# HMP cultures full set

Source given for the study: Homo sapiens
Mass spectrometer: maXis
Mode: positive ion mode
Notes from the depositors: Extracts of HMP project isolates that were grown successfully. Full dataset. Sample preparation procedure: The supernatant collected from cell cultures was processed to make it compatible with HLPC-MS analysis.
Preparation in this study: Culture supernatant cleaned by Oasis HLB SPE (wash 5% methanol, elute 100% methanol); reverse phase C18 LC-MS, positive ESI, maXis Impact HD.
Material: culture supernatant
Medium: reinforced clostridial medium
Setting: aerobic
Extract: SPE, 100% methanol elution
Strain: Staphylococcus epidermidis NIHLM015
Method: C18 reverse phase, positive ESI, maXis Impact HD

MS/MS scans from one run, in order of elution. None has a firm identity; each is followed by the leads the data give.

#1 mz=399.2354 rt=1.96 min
MAJOR: 399.2318 [precursor]	286.1521
MINOR: 209.0909 [C10H13N2O3+]	156.0760 [C6H10N3O2+]	339.8661	86.0613	201.1287	223.1232 [C15H15N2+]	207.1041	242.1435 [C6H20N5O5+]	224.9992	252.0980 [C11H14N3O4+]	268.1071	157.1065	337.1892	86.0969 [C5H12N+]	144.0818	289.1255 [C9H17N6O5+]	187.1440 [C9H19N2O2+]	357.6672	383.6578	387.8553
Annotation: C17H31N6O5+; most likely C17H30N6O5 as [M+H]+. No structure assigned. A better scan would help confirm this.

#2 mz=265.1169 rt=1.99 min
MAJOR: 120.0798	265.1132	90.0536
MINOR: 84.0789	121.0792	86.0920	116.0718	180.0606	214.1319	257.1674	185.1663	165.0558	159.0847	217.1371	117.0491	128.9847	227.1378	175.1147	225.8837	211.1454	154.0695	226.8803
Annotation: Composition C11H18N2NaO4+; not identified further. This ion alone may not settle the call.

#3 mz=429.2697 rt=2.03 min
MAJOR: 203.1015 [C8H15N2O4+]
MINOR: 171.0742	199.1818	86.0968 [C5H12N+]	227.1741 [C12H23N2O2+]	217.1183 [C9H17N2O4+]	367.1832	257.1395 [C13H21O5+]	136.0702 [C3H10N3O3+]	399.9660	408.8750	144.1011 [C7H14NO2+]	354.0724	166.0992	286.1840	104.0556	353.1843	157.0799	426.7276	180.0048	96.0673	204.1073
Annotation: Best ion formula, uncertain: C20H37N4O6+.

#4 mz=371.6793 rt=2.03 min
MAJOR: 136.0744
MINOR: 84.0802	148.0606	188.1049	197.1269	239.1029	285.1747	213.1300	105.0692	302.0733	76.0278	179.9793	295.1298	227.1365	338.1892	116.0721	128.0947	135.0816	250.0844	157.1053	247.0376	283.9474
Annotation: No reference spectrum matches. No formula scored well. By mass alone: 105.0692 C8H9+, 84.0802 C5H10N+. Possible markers: 84.0802 (lysine or pipecolate immonium).

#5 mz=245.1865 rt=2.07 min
MAJOR: 86.0963 [C5H12N+]
MINOR: 245.1886	87.0989	120.0809
Annotation: C12H25N2O3+; most likely C12H24N2O3 as [M+H]+. No structure assigned. Likely class: Carboxylic acids and derivatives. A better scan would help confirm this.
Possible structures for C12H24N2O3 [M+H]+ (probability): Leucylleucine, CC(C)CC(N)C(=O)NC(CC(C)C)C(=O)O (0.09) | H-Leu-Ile-OH, CCC(C)C(NC(=O)C(N)CC(C)C)C(=O)O (0.05) | other (0.86)

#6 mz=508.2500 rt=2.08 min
MAJOR: 508.2503 [precursor]	110.0703 [C5H8N3+]
MINOR: 227.1114 [C8H19O7+]	419.2026 [C19H27N6O5+ (C3H7NO2 lost)]	391.2096 [C18H27N6O4+]	86.0959 [C5H12N+]	111.0734	156.0747	490.2403 [C22H32N7O6+ (H2O lost)]	437.2082	392.2008	209.1005 [C8H17O6+]	83.0596 [C4H7N2+]	93.0436 [C5H5N2+]	223.1565	143.1169 [C7H15N2O+]	86.0603 [C4H8NO+]	190.1383	120.0807	170.0991	420.2043	141.1000
Annotation: C22H34N7O7+; most likely C22H33N7O7 as [M+H]+. No structure assigned. Likely class: Polypeptides.
Possible structures for C22H33N7O7 [M+H]+ (probability): CCC(C)C(NC(=O)CNC(=O)C1CCC(=O)N1)C(=O)NC(Cc1cnc[nH]1)C(=O)NC(C)C(=O)O (in silico) (0.21) | other (0.79)

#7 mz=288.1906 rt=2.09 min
MAJOR: 86.0958 [C5H12N+]	129.1019 [C6H13N2O+]	130.0656 [C9H8N+]	157.0966 [C7H13N2O2+]
MINOR: 132.1009 [C6H14NO2+]	120.0803	171.1090	118.0849 [C5H12NO2+]	156.0802 [C11H10N+]	131.0682	181.0434	228.1277	217.0848	211.0711	280.6892	85.0797	245.1269	116.0615	159.0894	187.0457	197.1360	210.0817
Annotation: C13H26N3O4+; most likely C13H25N3O4 as [M+H]+. No structure assigned. A better scan would help confirm this.
Possible structures for C13H25N3O4 [M+H]+ (probability): Leu-Gly-Val, CC(C)CC(N)C(=O)NCC(=O)NC(C(=O)O)C(C)C (0.25) | Gly-Leu-Val, CC(C)CC(NC(=O)CN)C(=O)NC(C(=O)O)C(C)C (0.10) | Ile-Gly-Val, CCC(C)C(N)C(=O)NCC(=O)NC(C(=O)O)C(C)C (0.07) | other (0.58)

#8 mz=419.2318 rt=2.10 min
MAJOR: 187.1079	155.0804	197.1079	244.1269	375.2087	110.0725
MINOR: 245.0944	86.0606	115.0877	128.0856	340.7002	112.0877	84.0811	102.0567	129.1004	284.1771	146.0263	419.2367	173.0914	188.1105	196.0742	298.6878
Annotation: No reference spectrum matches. No formula scored well. By mass alone: 86.0606 C4H8NO+, 84.0811 C5H10N+. Possible markers: 84.0811 (lysine or pipecolate immonium).

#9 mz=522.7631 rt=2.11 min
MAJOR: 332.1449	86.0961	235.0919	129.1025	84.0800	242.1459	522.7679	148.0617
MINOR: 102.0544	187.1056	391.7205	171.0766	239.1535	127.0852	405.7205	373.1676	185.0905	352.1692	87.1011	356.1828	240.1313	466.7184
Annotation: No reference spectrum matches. No formula scored well. By mass alone: 129.1025 C6H13N2O+, 102.0544 C4H8NO2+, 86.0961 C5H12N+, 84.0800 C5H10N+. Possible markers: 86.0961 (leucine or isoleucine immonium), 84.0800 (lysine or pipecolate immonium).

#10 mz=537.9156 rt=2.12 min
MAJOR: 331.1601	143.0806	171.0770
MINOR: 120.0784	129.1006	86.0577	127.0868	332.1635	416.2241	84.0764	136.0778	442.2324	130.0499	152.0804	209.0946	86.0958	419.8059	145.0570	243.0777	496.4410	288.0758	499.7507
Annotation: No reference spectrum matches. No formula scored well. By mass alone: 143.0806 C6H11N2O2+, 130.0499 C5H8NO3+, 127.0868 C6H11N2O+, 86.0958 C5H12N+.

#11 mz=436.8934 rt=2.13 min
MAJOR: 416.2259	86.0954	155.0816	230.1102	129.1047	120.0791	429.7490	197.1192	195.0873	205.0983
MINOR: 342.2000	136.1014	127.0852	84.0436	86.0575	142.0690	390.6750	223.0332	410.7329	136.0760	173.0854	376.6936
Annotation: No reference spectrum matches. No formula scored well. By mass alone: 136.0760 C8H10NO+, 86.0954 C5H12N+. Possible markers: 136.0760 (tyrosine immonium), 86.0954 (leucine or isoleucine immonium).

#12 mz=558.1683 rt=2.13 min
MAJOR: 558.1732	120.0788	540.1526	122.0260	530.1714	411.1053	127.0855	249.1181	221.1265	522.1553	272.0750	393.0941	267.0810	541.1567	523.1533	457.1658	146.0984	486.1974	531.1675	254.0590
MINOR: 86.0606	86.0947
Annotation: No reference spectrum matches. No formula scored well. Losses from the precursor: CO to 530.1714. By mass alone: 86.0606 C4H8NO+.

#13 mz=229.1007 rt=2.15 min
MAJOR: 181.0971 [C9H13N2O2+ (CH4S lost)]
MINOR: 125.0695 [C6H9N2O+]	182.1012	229.1016 [precursor]
Annotation: Tentatively cyclo(methionylpropyl), CSCCC1NC(=O)C2CCCN2C1=O or a related isomer (C10H16N2O2S, [M+H]+).
Possible structures for C10H16N2O2S [M+H]+ (probability): cyclo(methionylpropyl), CSCCC1NC(=O)C2CCCN2C1=O (0.60) | other (0.40)

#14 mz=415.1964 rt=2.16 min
MAJOR: 136.0751 [C8H10NO+]	227.1138 [C9H15N4O3+]
MINOR: 119.0481 [C8H7O+]	91.0540 [C7H7+]	239.1058 [C16H15O2+]	407.2051	287.1440	296.1526 [C18H20N2O2+•]	244.1430 [C14H18N3O+]	137.0779	157.0988	266.1155	379.2089	282.1487 [C18H20NO2+]	129.1039	354.6735	321.1615	86.0957 [C5H12N+]	209.1025 [C9H13N4O2+]	115.0852 [C5H11N2O+]	143.1180 [C7H15N2O+]	251.1166 [C16H15N2O+]
Annotation: C21H27N4O5+; most likely C21H26N4O5 as [M+H]+. No structure assigned. A better scan would help confirm this.

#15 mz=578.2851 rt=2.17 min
MAJOR: 314.1708 [C14H24N3O5+]	229.1570 [C16H21O+]	350.1394 [C13H24N3O6S+]	217.1202	576.3004	575.2811	419.7214	110.0692	376.1912	155.0937	266.1246
MINOR: 120.0458	420.2229 [C19H34NO9+]	315.1711	235.1214	101.0709 [C4H9N2O+]	245.1226	468.2500	331.1590	428.2142	249.0958	86.0597 [C4H8NO+]
Annotation: C24H44N5O9S+; most likely C24H43N5O9S as [M+H]+. No structure assigned.
Possible structures for C24H43N5O9S [M+H]+ (probability): CC(C)CC(NC(=O)C1CCCN1C(=O)C(CCS(C)=O)NC(=O)C(NC(=O)C(N)C(C)O)C(C)O)C(=O)O (in silico) (0.07) | CCC(C)C(NC(=O)C1CCCN1C(=O)C(CCS(C)=O)NC(=O)C(NC(=O)C(N)C(C)O)C(C)O)C(=O)O (in silico) (0.03) | other (0.90)

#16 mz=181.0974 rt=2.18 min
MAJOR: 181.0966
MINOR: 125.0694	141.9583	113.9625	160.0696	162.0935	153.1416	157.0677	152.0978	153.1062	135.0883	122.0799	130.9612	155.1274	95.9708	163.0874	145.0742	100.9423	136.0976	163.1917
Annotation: Best ion formula, uncertain: C9H13N2O2+. May be an in-source fragment.

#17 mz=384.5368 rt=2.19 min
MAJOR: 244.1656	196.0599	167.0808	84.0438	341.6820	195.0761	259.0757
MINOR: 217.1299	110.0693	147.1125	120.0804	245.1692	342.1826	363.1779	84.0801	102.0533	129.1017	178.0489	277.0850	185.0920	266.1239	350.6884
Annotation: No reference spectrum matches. No formula scored well. By mass alone: 84.0801 C5H10N+, 84.0438 C4H6NO+. Possible markers: 84.0801 (lysine or pipecolate immonium), 84.0438 (glutamate or glutamine fragment).

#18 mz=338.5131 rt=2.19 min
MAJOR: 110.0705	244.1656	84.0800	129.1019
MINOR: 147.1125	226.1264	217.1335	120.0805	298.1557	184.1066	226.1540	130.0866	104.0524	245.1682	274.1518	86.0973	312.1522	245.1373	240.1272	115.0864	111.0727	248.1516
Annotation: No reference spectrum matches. No formula scored well. By mass alone: 130.0866 C6H12NO2+, 115.0864 C5H11N2O+, 86.0973 C5H12N+, 84.0800 C5H10N+. Possible markers: 84.0800 (lysine or pipecolate immonium).

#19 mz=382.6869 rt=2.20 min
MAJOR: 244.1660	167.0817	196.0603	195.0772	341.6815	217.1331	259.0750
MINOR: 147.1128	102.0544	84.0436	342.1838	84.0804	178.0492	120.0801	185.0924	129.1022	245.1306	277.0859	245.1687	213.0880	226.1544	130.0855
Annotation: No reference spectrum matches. No formula scored well. By mass alone: 102.0544 C4H8NO2+, 84.0804 C5H10N+.

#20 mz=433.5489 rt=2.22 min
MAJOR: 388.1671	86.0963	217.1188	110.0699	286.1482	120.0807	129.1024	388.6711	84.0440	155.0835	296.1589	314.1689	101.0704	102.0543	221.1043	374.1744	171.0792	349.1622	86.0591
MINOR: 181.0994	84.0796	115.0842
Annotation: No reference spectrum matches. No formula scored well. By mass alone: 129.1024 C6H13N2O+, 102.0543 C4H8NO2+, 101.0704 C4H9N2O+, 86.0963 C5H12N+, 86.0591 C4H8NO+, 84.0796 C5H10N+, 84.0440 C4H6NO+. Possible markers: 86.0963 (leucine or isoleucine immonium), 84.0796 (lysine or pipecolate immonium), 84.0440 (glutamate or glutamine fragment).

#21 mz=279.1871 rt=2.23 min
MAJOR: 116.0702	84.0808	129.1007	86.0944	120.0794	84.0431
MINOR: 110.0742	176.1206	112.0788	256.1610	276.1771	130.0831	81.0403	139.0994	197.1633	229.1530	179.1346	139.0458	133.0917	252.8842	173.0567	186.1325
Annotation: Best ion formula, uncertain: C19H23N2+. A better scan would help confirm this. Much of the strong signal is not assigned to this ion.

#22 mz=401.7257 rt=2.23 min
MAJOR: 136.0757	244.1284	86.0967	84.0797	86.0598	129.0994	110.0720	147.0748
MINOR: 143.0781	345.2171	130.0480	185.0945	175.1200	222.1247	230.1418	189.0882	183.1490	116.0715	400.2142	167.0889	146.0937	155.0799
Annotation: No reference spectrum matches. No formula scored well. By mass alone: 147.0748 C5H11N2O3+, 116.0715 C5H10NO2+, 86.0967 C5H12N+, 86.0598 C4H8NO+, 84.0797 C5H10N+. Possible markers: 86.0967 (leucine or isoleucine immonium), 84.0797 (lysine or pipecolate immonium).
